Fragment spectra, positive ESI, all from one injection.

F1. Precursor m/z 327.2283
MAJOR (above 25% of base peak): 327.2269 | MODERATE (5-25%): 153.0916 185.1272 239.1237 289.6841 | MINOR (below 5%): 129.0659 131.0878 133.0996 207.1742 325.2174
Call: Best ion formula, uncertain: C20H32NaO2+. A better scan would help confirm this. Elutes at 421 s.

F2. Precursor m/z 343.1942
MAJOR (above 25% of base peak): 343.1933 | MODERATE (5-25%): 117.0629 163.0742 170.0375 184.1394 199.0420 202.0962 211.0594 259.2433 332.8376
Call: Unknown. Elutes at 422 s.

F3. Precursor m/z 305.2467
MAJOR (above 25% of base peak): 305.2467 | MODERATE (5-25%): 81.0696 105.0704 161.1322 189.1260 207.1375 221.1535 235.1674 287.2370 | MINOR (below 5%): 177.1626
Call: Ion formula C20H33O2+; adduct and structure open. A better scan would help confirm this. (p = 0.98). Elutes at 422 s.
Fragment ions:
- 305.2467 C20H33O2+ (precursor)
- 287.2370 C20H31O+ (H2O lost)
- 235.1674 C15H23O2+ (C5H10 lost)
- 221.1535 C14H21O2+ (C6H12 lost)
- 207.1375 C13H19O2+ (C7H14 lost)
- 189.1260 C13H17O+ (C7H16O lost)
- 177.1626 C13H21+ (C7H12O2 lost)
- 161.1322 C12H17+ (C8H16O2 lost)
- 81.0696 C6H9+

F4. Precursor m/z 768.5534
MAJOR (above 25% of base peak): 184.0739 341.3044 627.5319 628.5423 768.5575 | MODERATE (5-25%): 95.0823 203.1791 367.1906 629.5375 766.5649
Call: Mass differences fit C2H8NO4P to 627.5319. Elutes at 422 s.

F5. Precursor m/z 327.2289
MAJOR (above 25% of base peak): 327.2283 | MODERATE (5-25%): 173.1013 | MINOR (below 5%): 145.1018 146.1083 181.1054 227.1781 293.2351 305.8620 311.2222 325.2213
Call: Best ion formula, uncertain: C20H32NaO2+. Elutes at 423 s.

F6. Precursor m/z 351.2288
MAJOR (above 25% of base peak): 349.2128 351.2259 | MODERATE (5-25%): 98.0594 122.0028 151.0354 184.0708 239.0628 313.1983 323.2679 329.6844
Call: Ion formula C22H32NaO2+; adduct and structure open. This ion alone may not settle the call. Elutes at 424 s.

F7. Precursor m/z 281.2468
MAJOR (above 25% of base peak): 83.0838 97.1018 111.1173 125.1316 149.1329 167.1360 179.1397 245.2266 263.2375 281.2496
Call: Low-mass fragments fit 125.1316 C9H17+. Elutes at 426 s.

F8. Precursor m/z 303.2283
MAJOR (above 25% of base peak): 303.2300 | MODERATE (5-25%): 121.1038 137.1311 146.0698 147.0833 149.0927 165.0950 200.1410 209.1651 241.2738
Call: Best ion formula, uncertain: C18H32NaO2+. A better scan would help confirm this. Elutes at 426 s.

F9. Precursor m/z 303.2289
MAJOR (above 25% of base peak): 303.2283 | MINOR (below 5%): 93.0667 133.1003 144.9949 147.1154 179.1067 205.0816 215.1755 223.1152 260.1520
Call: Best ion formula, uncertain: C18H32NaO2+. Elutes at 428 s.

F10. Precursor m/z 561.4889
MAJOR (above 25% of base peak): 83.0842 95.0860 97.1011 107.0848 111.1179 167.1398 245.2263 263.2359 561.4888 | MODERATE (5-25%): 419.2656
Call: Best ion formula, uncertain: C36H65O4+. Much of the strong signal is not assigned to this ion. Elutes at 429 s.

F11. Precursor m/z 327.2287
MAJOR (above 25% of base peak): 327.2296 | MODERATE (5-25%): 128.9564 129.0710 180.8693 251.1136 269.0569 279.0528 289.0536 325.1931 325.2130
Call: Best ion formula, uncertain: C20H32NaO2+. This ion alone may not settle the call. Elutes at 433 s.

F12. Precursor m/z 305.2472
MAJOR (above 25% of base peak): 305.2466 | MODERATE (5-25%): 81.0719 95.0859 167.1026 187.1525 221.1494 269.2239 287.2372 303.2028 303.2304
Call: Ion formula C20H33O2+; adduct and structure open. Elutes at 434 s.

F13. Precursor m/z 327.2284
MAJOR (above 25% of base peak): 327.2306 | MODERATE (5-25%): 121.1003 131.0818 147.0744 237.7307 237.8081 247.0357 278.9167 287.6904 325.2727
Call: Low-mass fragments fit 121.1003 C9H13+. Elutes at 435 s.

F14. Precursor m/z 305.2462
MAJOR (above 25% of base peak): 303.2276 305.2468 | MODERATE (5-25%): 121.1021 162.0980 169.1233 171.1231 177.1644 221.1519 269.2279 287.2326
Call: Ion formula C20H33O2+; adduct and structure open. Elutes at 435 s.

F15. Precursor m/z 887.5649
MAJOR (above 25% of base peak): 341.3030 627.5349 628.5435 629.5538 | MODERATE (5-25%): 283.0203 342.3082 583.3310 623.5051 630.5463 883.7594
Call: Ion C47H84O13P+, likely [M+H]+ of C47H83O13P; structure open. Likely class: Glycerophospholipids. (p = 0.83). Elutes at 435 s.
Fragment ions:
- 628.5435 C41H72O4+•
- 627.5349 C41H71O4+
- 623.5051 C34H71O9+
- 341.3030 C21H41O3+
- 283.0203 C8H12O9P+

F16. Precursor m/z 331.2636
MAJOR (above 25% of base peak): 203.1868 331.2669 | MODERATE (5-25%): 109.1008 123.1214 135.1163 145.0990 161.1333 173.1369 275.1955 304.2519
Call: Mass differences fit HCN to 304.2519. Low-mass fragments fit 135.1163 C10H15+, 109.1008 C8H13+. Elutes at 436 s.

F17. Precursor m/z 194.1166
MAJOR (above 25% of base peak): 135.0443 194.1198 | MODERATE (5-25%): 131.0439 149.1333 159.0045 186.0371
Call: Candidate ion formulas, none certain: C11H16NO2+, score 0.17. Elutes at 437 s.

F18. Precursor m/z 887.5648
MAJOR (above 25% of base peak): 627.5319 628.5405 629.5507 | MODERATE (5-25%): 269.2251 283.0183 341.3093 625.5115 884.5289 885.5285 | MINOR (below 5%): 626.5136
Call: A weak lead: PI 38:4, C47H83O13P, [M+H]+. (p = 0.59). Elutes at 440 s.
Fragment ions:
- 629.5507 C41H73O4+
- 628.5405 C41H72O4+•
- 627.5319 C41H71O4+
- 283.0183 C8H12O9P+
- 269.2251 C20H29+

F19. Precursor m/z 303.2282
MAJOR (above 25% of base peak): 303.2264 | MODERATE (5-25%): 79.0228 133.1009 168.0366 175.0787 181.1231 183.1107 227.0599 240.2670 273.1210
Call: Ion formula C18H32NaO2+; adduct and structure open. This ion alone may not settle the call. Elutes at 441 s.

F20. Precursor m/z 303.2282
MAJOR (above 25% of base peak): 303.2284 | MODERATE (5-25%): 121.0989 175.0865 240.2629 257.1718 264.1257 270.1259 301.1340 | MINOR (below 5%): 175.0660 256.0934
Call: Ion formula C18H32NaO2+; adduct and structure open. This ion alone may not settle the call. Elutes at 442 s.

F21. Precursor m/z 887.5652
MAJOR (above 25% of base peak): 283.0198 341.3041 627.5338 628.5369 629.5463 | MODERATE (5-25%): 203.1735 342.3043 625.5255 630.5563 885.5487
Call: Likely the lipid PI 38:4 (C47H83O13P, [M+H]+). A better scan would help confirm this. (p = 0.76). Elutes at 442 s.
Fragment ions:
- 630.5563 C41H74O4+•
- 629.5463 C41H73O4+
- 628.5369 C41H72O4+•
- 627.5338 C41H71O4+
- 625.5255 C38H74O4P+
- 341.3041 C21H41O3+
- 283.0198 C8H12O9P+

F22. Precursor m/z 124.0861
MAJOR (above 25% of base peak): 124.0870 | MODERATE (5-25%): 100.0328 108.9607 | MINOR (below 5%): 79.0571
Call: Best ion formula, uncertain: C6H10N3+. A better scan would help confirm this. Elutes at 442 s.

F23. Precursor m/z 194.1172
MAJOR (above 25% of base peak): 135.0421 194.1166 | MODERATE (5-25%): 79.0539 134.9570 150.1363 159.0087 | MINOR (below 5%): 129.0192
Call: Best ion formula, uncertain: C11H16NO2+. Elutes at 442 s.

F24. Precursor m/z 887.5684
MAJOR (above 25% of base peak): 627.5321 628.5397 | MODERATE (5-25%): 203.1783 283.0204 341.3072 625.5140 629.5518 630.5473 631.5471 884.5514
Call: A weak lead: PI 38:4, C47H83O13P, [M+H]+. (p = 0.59). Elutes at 443 s.
Fragment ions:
- 631.5471 C37H75O7+
- 628.5397 C41H72O4+•
- 627.5321 C41H71O4+
- 283.0204 C8H12O9P+
- 203.1783 C15H23+

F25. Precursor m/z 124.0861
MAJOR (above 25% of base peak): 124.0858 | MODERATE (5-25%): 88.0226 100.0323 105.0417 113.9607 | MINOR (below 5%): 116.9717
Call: Best ion formula, uncertain: C6H10N3+. A better scan would help confirm this. Elutes at 443 s.

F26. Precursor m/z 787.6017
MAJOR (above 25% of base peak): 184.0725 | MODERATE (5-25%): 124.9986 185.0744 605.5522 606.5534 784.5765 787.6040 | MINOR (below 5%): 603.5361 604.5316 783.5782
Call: Ion formula C44H85NO8P+; adduct and structure open. Likely class: Glycerophospholipids. The selected precursor is its M+1 isotope peak. (p = 0.96). Elutes at 444 s.

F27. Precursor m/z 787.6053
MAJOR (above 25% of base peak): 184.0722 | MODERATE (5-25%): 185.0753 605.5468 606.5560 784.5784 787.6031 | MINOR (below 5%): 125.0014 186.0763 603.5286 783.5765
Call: Ion formula C44H85NO8P+; adduct and structure open. Likely class: Glycerophospholipids. The selected precursor is its M+1 isotope peak. (p = 0.94). Elutes at 446 s.

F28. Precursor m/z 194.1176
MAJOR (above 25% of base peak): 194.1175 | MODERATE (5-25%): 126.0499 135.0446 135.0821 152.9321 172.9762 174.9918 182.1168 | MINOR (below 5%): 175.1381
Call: Best ion formula, uncertain: C11H16NO2+. Elutes at 449 s.

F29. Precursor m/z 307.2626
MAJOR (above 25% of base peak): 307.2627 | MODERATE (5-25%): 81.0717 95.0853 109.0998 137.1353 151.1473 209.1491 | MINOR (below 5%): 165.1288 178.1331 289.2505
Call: Ion formula C20H35O2+; adduct and structure open. Elutes at 452 s.

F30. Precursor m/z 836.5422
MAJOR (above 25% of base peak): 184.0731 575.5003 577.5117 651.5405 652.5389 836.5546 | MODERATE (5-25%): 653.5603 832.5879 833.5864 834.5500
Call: Ion C46H79NO10P+, likely [M+H]+ of C46H78NO10P; structure open. Likely class: Glycerophospholipids. (p = 0.83). Elutes at 453 s.
Fragment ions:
- 652.5389 C39H75NO4P+ (C7H4O6 lost)
- 575.5003 C37H67O4+
- 184.0731 C5H15NO4P+

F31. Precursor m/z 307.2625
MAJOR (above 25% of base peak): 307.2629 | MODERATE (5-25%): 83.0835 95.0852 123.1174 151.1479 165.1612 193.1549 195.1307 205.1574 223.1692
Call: Ion formula C20H35O2+; adduct and structure open. Elutes at 453 s.

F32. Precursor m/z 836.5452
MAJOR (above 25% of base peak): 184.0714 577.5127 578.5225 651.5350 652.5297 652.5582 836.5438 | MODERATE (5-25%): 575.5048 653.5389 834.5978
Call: Ion C46H79NO10P+, likely [M+H]+ of C46H78NO10P; structure open. (p = 0.75). Elutes at 454 s.
Fragment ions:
- 836.5438 C46H79NO10P+ (precursor)
- 577.5127 C37H69O4+
- 575.5048 C40H65NO+•
- 184.0714 C5H15NO4P+

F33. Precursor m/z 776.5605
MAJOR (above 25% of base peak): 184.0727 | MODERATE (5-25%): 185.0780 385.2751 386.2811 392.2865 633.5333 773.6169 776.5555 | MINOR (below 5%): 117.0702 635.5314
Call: Likely the lipid PE O-40:7 (C45H78NO7P, [M+H]+). (p = 0.75). Elutes at 454 s.
Fragment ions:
- 776.5555 C45H79NO7P+ (precursor)
- 633.5333 C40H74O3P+ (C5H5NO4 lost)
- 385.2751 C28H35N+•
- 184.0727 C5H15NO4P+
- 117.0702 C9H9+

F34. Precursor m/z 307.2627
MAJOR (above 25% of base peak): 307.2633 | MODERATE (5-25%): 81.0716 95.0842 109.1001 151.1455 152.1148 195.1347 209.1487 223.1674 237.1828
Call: Ion formula C20H35O2+; adduct and structure open. Elutes at 454 s.

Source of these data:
Organism or sample type: Mus musculus
Instrument: maXis
Dataset: CalTech murine model autism study
